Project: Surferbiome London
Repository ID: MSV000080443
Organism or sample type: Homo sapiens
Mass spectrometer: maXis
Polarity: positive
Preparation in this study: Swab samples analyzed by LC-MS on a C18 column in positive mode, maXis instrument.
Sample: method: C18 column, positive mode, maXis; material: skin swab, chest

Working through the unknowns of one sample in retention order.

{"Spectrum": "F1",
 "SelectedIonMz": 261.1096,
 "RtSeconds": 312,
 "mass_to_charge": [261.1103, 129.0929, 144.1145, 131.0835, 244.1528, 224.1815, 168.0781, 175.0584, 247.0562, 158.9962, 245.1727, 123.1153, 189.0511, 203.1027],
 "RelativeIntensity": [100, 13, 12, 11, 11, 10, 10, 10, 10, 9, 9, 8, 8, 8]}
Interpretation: Composition C13H18NaO4+; not identified further. This ion alone may not settle the call.

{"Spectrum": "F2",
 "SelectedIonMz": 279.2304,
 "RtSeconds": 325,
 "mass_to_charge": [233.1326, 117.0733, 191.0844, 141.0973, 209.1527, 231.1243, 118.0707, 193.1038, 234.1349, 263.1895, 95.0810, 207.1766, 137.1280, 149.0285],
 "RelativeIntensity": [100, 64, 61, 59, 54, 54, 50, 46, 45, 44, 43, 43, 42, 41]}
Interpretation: Best ion formula, uncertain: C18H31O2+. This scan alone may not settle the call. Some main peaks are unassigned, so the spectrum may be mixed.

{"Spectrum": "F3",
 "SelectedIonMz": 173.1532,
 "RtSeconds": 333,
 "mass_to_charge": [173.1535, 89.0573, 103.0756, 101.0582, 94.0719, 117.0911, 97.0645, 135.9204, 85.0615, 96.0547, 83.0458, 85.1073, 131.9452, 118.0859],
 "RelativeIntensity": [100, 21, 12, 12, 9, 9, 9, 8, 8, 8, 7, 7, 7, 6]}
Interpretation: Likely formula C10H20O2 ([M+H]+, ion C10H21O2+).
